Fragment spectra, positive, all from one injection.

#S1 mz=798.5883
[145.1013, 11] [C11H13+]; [149.1327, 5] [C11H17+]; [215.1799, 4] [C16H23+]
[309.2572, 54] [C23H33+]; [310.2605, 11]; [337.2524, 15] [C24H33O+]
[355.2637, 49] [C24H35O2+]; [356.2669, 11]; [373.2742, 73] [C24H37O3+]
[374.2773, 16]; [391.2847, 100] [C24H39O4+]; [392.2881, 21]
Likely 12-Ketolithocholic acid, CC(CCC(=O)O)C1CCC2C3CCC4CC(O)CCC4(C)C3CC(=O)C12C or a close isomer (C24H38O4, [2M+NH4]+). This ion alone may not settle the call. Confidence 0.78. Eluted at 284 s.

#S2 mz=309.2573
[81.0702, 5] [C6H9+]; [93.0701, 3] [C7H9+]; [95.0857, 5] [C7H11+]
[105.0700, 3] [C8H9+]; [107.0857, 6] [C8H11+]; [109.1013, 4] [C8H13+]
[119.0857, 3] [C9H11+]; [121.1014, 3] [C9H13+]; [133.1012, 3] [C10H13+]
[145.1013, 43] [C11H13+]; [146.1047, 5]; [147.1170, 6] [C11H15+]
[149.1327, 18] [C11H17+]; [159.1171, 5] [C12H15+]; [161.1328, 5] [C12H17+]
[173.1326, 2] [C13H17+]; [199.1482, 8] [C15H19+]; [201.1639, 8] [C15H21+]
[213.1639, 7] [C16H21+ (loss of C7H12)]; [215.1798, 8] [C16H23+ (loss of C7H10)]; [227.1796, 7] [C17H23+ (loss of C6H10)]
[309.2573, 100] [C23H33+ precursor]
Tentative composition C23H33+. Possibly formed in the source. Confidence 0.88. Eluted at 284 s.

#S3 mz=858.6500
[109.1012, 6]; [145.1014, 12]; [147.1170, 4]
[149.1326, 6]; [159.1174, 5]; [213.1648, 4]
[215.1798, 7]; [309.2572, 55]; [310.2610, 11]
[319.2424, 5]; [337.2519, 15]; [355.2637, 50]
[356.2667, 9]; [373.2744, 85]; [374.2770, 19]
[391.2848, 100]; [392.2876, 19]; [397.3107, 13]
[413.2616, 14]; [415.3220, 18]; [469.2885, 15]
Small ions: 149.1326 C11H17+, 145.1014 C11H13+, 109.1012 C8H13+. Eluted at 285 s.

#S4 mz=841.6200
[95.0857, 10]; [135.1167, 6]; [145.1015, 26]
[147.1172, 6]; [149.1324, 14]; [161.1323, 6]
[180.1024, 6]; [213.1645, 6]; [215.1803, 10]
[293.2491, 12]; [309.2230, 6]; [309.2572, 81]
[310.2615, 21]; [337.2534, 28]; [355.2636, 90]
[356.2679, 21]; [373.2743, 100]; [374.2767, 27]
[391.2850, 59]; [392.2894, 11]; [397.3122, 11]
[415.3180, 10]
Small ions: 161.1323 C12H17+, 149.1324 C11H17+, 147.1172 C11H15+, 145.1015 C11H13+, 135.1167 C10H15+, 95.0857 C7H11+. Eluted at 285 s.

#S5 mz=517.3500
[81.0698, 6] [C6H9+]; [93.0697, 4] [C7H9+]; [95.0853, 4] [C7H11+]
[97.1010, 4] [C7H13+]; [99.0803, 3] [C6H11O+]; [109.1010, 5] [C8H13+]
[121.1009, 4] [C9H13+]; [125.0957, 6] [C8H13O+]; [126.0661, 8]
[189.1123, 10] [C9H17O4+]; [277.2154, 9]; [295.2253, 5]
[315.1918, 5] [C18H28NaO3+]; [429.2297, 4]; [431.2458, 4]
[447.2412, 12]; [448.2422, 5]; [465.2512, 15]
[466.2536, 4]; [467.2624, 5]; [499.3367, 7] [C29H48NaO5+ (loss of H2O)]
[517.3483, 100] [C29H50NaO6+ precursor]
C29H50NaO6+; most likely C29H50O6 as [M+Na]+. No structure assigned. A better scan would help confirm this. Confidence 0.78. Eluted at 286 s.
Structure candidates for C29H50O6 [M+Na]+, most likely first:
28-homobrassinolide, CCC(C(C)C)C(O)C(O)C(C)C1CCC2C3COC(=O)C4CC(O)C(O)CC4(C)C3CCC12C, p=0.08
CC(C(O)C(O)C(C)C(C)(C)C)C1CCC2C3COC(=O)C4CC(O)C(O)CC4(C)C3CCC12C, p=0.03
not listed, p=0.89

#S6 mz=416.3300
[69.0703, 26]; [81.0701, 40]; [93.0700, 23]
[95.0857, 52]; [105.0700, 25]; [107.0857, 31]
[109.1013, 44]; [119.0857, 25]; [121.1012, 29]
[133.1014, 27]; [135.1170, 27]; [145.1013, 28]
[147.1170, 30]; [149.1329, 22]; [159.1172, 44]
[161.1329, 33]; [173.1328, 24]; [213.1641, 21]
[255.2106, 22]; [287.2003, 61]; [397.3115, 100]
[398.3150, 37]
Small ions: 173.1328 C13H17+, 161.1329 C12H17+, 159.1172 C12H15+, 149.1329 C11H17+, 147.1170 C11H15+, 145.1013 C11H13+, 135.1170 C10H15+, 133.1014 C10H13+, 121.1012 C9H13+, 119.0857 C9H11+, 109.1013 C8H13+, 107.0857 C8H11+, 105.0700 C8H9+, 95.0857 C7H11+, 93.0700 C7H9+, 81.0701 C6H9+, 69.0703 C5H9+. Eluted at 286 s.

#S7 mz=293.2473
[67.0547, 67] [C5H7+]; [69.0704, 12] [C5H9+]; [79.0545, 9] [C6H7+]
[81.0702, 100] [C6H9+]; [83.0859, 14] [C6H11+]; [93.0701, 19] [C7H9+]
[95.0857, 99] [C7H11+]; [107.0857, 19] [C8H11+]; [109.1014, 47] [C8H13+]
[119.0857, 9] [C9H11+]; [121.1014, 17] [C9H13+]; [123.1169, 24] [C9H15+]
[131.0859, 11] [C10H11+]; [135.1169, 13] [C10H15+]; [137.1327, 13] [C10H17+]
[147.1169, 9] [C11H15+]; [149.0964, 11] [C10H13O+]; [151.1120, 13] [C10H15O+]
[159.1169, 12] [C12H15+]; [173.1328, 11]; [275.2007, 9]
[293.2472, 14] [C19H33O2+ precursor]
Tentatively the lipid FA 18:3 methyl ester (C19H32O2, [M+H]+). Confidence 0.84. Eluted at 287 s.

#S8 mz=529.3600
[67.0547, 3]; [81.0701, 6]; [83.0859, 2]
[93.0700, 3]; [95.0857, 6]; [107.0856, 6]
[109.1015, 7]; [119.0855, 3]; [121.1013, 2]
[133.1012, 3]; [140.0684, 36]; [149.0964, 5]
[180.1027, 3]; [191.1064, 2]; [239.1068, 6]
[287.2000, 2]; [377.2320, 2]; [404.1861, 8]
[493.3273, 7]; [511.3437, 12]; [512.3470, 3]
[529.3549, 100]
Small ions: 133.1012 C10H13+, 121.1013 C9H13+, 119.0855 C9H11+, 109.1015 C8H13+, 107.0856 C8H11+, 95.0857 C7H11+, 93.0700 C7H9+, 83.0859 C6H11+, 81.0701 C6H9+, 67.0547 C5H7+. Eluted at 287 s.

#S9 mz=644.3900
[57.0706, 6] [C4H9+]; [67.0547, 7] [C5H7+]; [71.0859, 16] [C5H11+]
[81.0702, 22] [C6H9+]; [83.0859, 8] [C6H11+]; [85.0289, 14] [C4H5O2+]
[85.1014, 7] [C6H13+]; [89.0599, 5] [C4H9O2+]; [95.0857, 20] [C7H11+]
[97.1014, 12] [C7H13+]; [109.1016, 19] [C8H13+]; [111.1170, 8] [C8H15+]
[123.1167, 6] [C9H15+]; [180.1022, 13] [C10H14NO2+]; [211.2049, 13] [C14H27O+]
[285.2426, 100] [C17H33O3+]; [286.2467, 16]; [303.2531, 22] [C17H35O4+]
[313.1780, 6]; [315.1990, 6]; [333.2048, 6] [C20H29O4+]
[447.3454, 8] [C28H47O4+]
Tentative composition C29H58NO14+. Eluted at 288 s.

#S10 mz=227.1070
[91.0544, 16] [C7H7+]; [97.0285, 4] [C5H5O2+]; [103.0544, 3] [C8H7+]
[105.0700, 3] [C8H9+]; [107.0494, 2] [C7H7O+]; [117.0700, 30] [C9H9+]
[118.0733, 3]; [121.0649, 13] [C8H9O+]; [123.0442, 5] [C7H7O2+]
[129.0700, 6] [C10H9+ (loss of C5H6O2)]; [131.0857, 6] [C10H11+ (loss of C5H4O2)]; [135.0442, 6] [C8H7O2+ (loss of C7H8)]
[141.0700, 3] [C11H9+ (loss of C4H6O2)]; [143.0857, 8] [C11H11+ (loss of C4H4O2)]; [149.0600, 26] [C9H9O2+ (loss of C6H6)]
[150.0631, 2]; [167.0858, 7] [C13H11+ (loss of C2H4O2)]; [194.0728, 3] [C14H10O+•]
[195.0805, 5] [C14H11O+ (loss of CH4O)]; [209.0964, 3] [C15H13O+ (loss of H2O)]; [212.0833, 4] [C14H12O2+•]
[227.1070, 100] [C15H15O2+ precursor]
Tentatively Pinosylvin methyl ether, COc1cc(O)cc(C=Cc2ccccc2)c1 (C15H14O2, [M+H]+). Confidence 0.65. Eluted at 289 s.
Structure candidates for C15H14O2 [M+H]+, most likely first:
Pinosylvin methyl ether, COc1cc(O)cc(C=Cc2ccccc2)c1, p=0.65
C=C1C(OC)=CC(=O)C1C=Cc1ccccc1, p=0.04
5-methoxy-2-[(E)-2-phenylethenyl]phenol, COc1ccc(C=Cc2ccccc2)c(O)c1, p=0.03
not listed, p=0.28

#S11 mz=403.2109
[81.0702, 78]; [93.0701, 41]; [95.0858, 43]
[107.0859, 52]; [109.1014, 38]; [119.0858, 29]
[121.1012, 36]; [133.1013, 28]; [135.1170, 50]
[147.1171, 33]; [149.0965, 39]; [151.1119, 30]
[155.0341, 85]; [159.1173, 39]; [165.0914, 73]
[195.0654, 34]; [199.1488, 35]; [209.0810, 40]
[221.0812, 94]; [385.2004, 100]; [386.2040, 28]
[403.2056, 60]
Mass differences fit H2O to 385.2004. Formula candidates: C23H31O6+ (score 0.89, explains 96%). Assuming C23H31O6+: peaks explained: 385.2004 C23H29O5+, 221.0812 C12H13O4+, 209.0810 C11H13O4+, 199.1488 C15H19+, 195.0654 C10H11O4+, 165.0914 C10H13O2+, 159.1173 C12H15+, 155.0341 C7H7O4+, 151.1119 C10H15O+, 149.0965 C10H13O+, 147.1171 C11H15+, 135.1170 C10H15+, 133.1013 C10H13+, 121.1012 C9H13+, 119.0858 C9H11+, 109.1014 C8H13+, 107.0859 C8H11+, 95.0858 C7H11+, 93.0701 C7H9+, 81.0702 C6H9+. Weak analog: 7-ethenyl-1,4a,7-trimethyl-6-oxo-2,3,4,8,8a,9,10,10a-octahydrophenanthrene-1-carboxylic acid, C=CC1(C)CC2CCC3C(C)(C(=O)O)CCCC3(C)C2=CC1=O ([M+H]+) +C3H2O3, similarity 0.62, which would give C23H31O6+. Eluted at 289 s.

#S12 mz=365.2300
[57.0704, 8] [C4H9+]; [69.0702, 3] [C5H9+]; [81.0701, 9] [C6H9+]
[93.0701, 3] [C7H9+]; [95.0856, 10] [C7H11+]; [107.0855, 8] [C8H11+]
[109.1010, 8] [C8H13+]; [121.1011, 8] [C9H13+]; [125.0709, 3]
[133.1012, 3] [C10H13+]; [142.0975, 6]; [147.1173, 3] [C11H15+]
[149.0963, 3] [C10H13O+]; [165.0910, 7] [C10H13O2+]; [181.1226, 10] [C11H17O2+]
[211.0952, 3]; [287.2021, 6] [C19H27O2+ (loss of C2H6O3)]; [301.2141, 3]
[329.2124, 3] [C21H29O3+ (loss of 2 H2O)]; [347.2236, 13] [C21H31O4+ (loss of H2O)]; [348.3006, 15]
[365.2305, 100] [C21H33O5+ precursor]
C21H33O5+; most likely C21H32O5 as [M+H]+. No structure assigned. A better scan would help confirm this. Confidence 0.76. Eluted at 289 s.

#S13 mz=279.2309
[57.0704, 30] [C4H9+]; [67.0547, 36] [C5H7+]; [69.0703, 14] [C5H9+]
[71.0859, 20] [C5H11+]; [79.0546, 11] [C6H7+]; [81.0701, 70] [C6H9+]
[85.1014, 17] [C6H13+]; [93.0700, 12] [C7H9+]; [95.0857, 60] [C7H11+]
[99.0808, 20] [C6H11O+]; [107.0856, 16] [C8H11+]; [109.1013, 33] [C8H13+]
[113.0963, 17] [C7H13O+]; [121.1014, 15] [C9H13+]; [123.1170, 18] [C9H15+]
[133.1012, 10] [C10H13+]; [135.1167, 12] [C10H15+]; [137.1328, 10] [C10H17+]
[147.1173, 16] [C11H15+]; [149.0235, 100]; [149.1328, 13] [C11H17+]
[279.2316, 61] [C18H31O2+ precursor]
Composition C18H31O2+; not identified further. Likely class: Fatty Acyls. Confidence 1.00. Eluted at 290 s.

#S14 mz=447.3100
[69.0703, 38] [C5H9+]; [75.0267, 100]; [81.0702, 48] [C6H9+]
[83.0858, 26] [C6H11+]; [93.0701, 34] [C7H9+]; [95.0857, 55] [C7H11+]
[107.0858, 36] [C8H11+]; [109.1013, 36] [C8H13+]; [119.0857, 69] [C9H11+]
[121.1014, 32] [C9H13+]; [123.1170, 23] [C9H15+]; [135.0807, 45] [C9H11O+]
[147.1170, 25] [C11H15+]; [149.0963, 30] [C10H13O+]; [149.1327, 31] [C11H17+]
[159.1172, 30] [C12H15+]; [175.1120, 34] [C12H15O+]; [201.1638, 23] [C15H21+]
[411.2866, 52]; [429.2970, 38]; [430.3129, 85]
[447.3114, 40] [C27H43O5+ precursor]
Tentative composition C27H43O5+. Confidence 0.55. Eluted at 291 s.

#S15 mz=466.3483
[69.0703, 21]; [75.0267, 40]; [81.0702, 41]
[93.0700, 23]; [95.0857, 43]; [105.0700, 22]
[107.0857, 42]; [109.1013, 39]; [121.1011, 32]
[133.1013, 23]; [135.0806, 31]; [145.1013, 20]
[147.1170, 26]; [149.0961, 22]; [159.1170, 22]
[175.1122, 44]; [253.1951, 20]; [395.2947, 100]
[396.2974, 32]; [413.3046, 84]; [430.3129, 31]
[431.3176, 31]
Small ions: 159.1170 C12H15+, 147.1170 C11H15+, 145.1013 C11H13+, 133.1013 C10H13+, 121.1011 C9H13+, 109.1013 C8H13+, 107.0857 C8H11+, 105.0700 C8H9+, 95.0857 C7H11+, 93.0700 C7H9+, 81.0702 C6H9+, 69.0703 C5H9+. Eluted at 292 s.

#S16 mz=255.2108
[57.0705, 16] [C4H9+]; [67.0547, 13] [C5H7+]; [69.0703, 20] [C5H9+]
[81.0702, 26] [C6H9+]; [83.0858, 13] [C6H11+]; [95.0858, 23] [C7H11+]
[97.1012, 13] [C7H13+]; [107.0859, 20] [C8H11+]; [109.1016, 33] [C8H13+]
[121.1013, 16] [C9H13+]; [131.0857, 24] [C10H11+]; [147.1168, 15] [C11H15+]
[149.1329, 15] [C11H17+]; [159.1169, 21] [C12H15+ (loss of C7H12)]; [173.1328, 72] [C13H17+ (loss of C6H10)]
[185.1324, 20] [C14H17+ (loss of C5H10)]; [195.1387, 45]; [206.1138, 19]
[215.1205, 17]; [224.1249, 40]; [233.1302, 23]
[255.2114, 100] [C19H27+ precursor]
Tentative composition C19H27+. Confidence 0.55. Eluted at 292 s.
Structure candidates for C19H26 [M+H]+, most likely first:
C=C1CC2(C)CC=CC2C2CCC3=CCCCC3C12, p=0.09
CC12CCC=CC1=CCC1C2=CCC2(C)CCCC12, p=0.04
not listed, p=0.87

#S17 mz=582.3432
[59.0609, 11]; [81.0701, 20] [C6H9+]; [95.0857, 9] [C7H11+]
[101.0709, 7]; [105.0698, 7] [C8H9+]; [107.0855, 19] [C8H11+]
[109.1011, 17] [C8H13+]; [119.0854, 8] [C9H11+]; [121.1014, 17] [C9H13+]
[123.1169, 6] [C9H15+]; [133.1015, 7] [C10H13+]; [146.0602, 100] [C9H8NO+]
[159.1171, 7] [C12H15+]; [162.0556, 44] [C9H8NO2+]; [165.0913, 7] [C10H13O2+]
[174.0553, 55] [C10H8NO2+]; [180.1023, 18] [C10H14NO2+]; [190.0496, 15] [C10H8NO3+]
[192.0657, 99] [C10H10NO3+]; [193.0688, 8]; [208.0609, 33] [C10H10NO4+]
[297.1220, 7]
Tentative composition C34H48NO7+. Confidence 0.57. Eluted at 293 s.
Structure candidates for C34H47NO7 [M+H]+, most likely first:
CC(CCC(=O)O)C1CCC2C3C(O)CC4CC(OC(=O)CC5C(=O)Nc6ccccc65)CCC4(C)C3CC(O)C12C (in silico), p=0.15
not listed, p=0.85

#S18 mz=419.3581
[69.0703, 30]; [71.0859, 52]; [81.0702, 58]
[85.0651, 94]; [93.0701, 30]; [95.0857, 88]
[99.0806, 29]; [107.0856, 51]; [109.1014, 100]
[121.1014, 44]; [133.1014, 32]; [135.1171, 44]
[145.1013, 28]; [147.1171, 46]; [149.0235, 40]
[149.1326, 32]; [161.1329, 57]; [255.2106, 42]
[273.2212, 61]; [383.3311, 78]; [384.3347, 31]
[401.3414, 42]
Small ions: 161.1329 C12H17+, 149.1326 C11H17+, 147.1171 C11H15+, 145.1013 C11H13+, 135.1171 C10H15+, 133.1014 C10H13+, 121.1014 C9H13+, 109.1014 C8H13+, 107.0856 C8H11+, 95.0857 C7H11+, 93.0701 C7H9+, 81.0702 C6H9+, 71.0859 C5H11+, 69.0703 C5H9+. Eluted at 293 s.

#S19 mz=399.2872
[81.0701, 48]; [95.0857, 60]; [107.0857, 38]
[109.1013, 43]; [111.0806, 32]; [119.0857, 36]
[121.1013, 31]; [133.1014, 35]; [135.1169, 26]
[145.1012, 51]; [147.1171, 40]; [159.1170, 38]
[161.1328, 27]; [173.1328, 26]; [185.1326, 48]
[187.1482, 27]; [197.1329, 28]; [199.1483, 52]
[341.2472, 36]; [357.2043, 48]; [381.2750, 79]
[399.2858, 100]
Mass differences fit H2O to 381.2750. Small ions: 173.1328 C13H17+, 161.1328 C12H17+, 159.1170 C12H15+, 147.1171 C11H15+, 145.1012 C11H13+, 135.1169 C10H15+, 133.1014 C10H13+, 121.1013 C9H13+, 119.0857 C9H11+, 109.1013 C8H13+, 107.0857 C8H11+, 95.0857 C7H11+, 81.0701 C6H9+. Formula candidates: C24H40NaO3+ (score 0.35, explains 95%). Eluted at 294 s.

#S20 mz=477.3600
[69.0702, 20] [C5H9+]; [81.0702, 39] [C6H9+]; [83.0860, 15] [C6H11+]
[93.0700, 21] [C7H9+]; [95.0856, 42] [C7H11+]; [107.0858, 30] [C8H11+]
[109.1013, 39] [C8H13+]; [119.0858, 16] [C9H11+]; [121.1014, 23] [C9H13+]
[123.1170, 20] [C9H15+]; [135.1172, 20] [C10H15+]; [147.1165, 15] [C11H15+]
[149.0963, 100] [C10H13O+]; [149.1327, 17] [C11H17+]; [159.1170, 15] [C12H15+]
[165.0912, 73] [C10H13O2+]; [205.1227, 14] [C13H17O2+]; [407.2956, 21] [C28H39O2+ (loss of CH10O3)]
[425.3050, 24] [C28H41O3+ (loss of CH8O2)]; [431.2495, 16]; [441.3413, 23]
[449.2569, 20]
Tentative composition C29H49O5+. This ion alone may not settle the call. Confidence 0.71. Eluted at 295 s.

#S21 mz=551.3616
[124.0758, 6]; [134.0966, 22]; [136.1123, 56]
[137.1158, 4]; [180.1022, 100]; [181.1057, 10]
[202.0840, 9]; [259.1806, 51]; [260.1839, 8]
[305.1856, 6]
Small ions: 136.1123 C9H14N+, 134.0966 C9H12N+. Eluted at 295 s.

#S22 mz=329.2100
[55.0548, 29] [C4H7+]; [67.0547, 75] [C5H7+]; [69.0702, 41] [C5H9+]
[79.0545, 36] [C6H7+]; [81.0702, 100] [C6H9+]; [83.0858, 41] [C6H11+]
[93.0700, 65] [C7H9+]; [95.0857, 65] [C7H11+]; [107.0857, 48] [C8H11+]
[109.1014, 84] [C8H13+]; [119.0856, 35] [C9H11+]; [121.1013, 44] [C9H13+]
[133.1015, 37] [C10H13+]; [135.1170, 48] [C10H15+]; [147.1168, 31] [C11H15+]
[149.1327, 48] [C11H17+]; [155.1067, 41] [C9H15O2+]; [173.1176, 97] [C9H17O3+]
[195.1380, 39] [C12H19O2+]; [277.2162, 79]; [295.2265, 31]
[311.2032, 61]
Tentative composition C21H29O3+. A better scan would help confirm this. Confidence 0.75. Eluted at 295 s.

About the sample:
Source: Rattus norvegicus
Instrument: Q Exactive
Study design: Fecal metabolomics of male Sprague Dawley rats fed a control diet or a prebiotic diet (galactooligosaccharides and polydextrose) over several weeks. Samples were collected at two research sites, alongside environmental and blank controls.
Material: feces
Study: ONR RatStudy
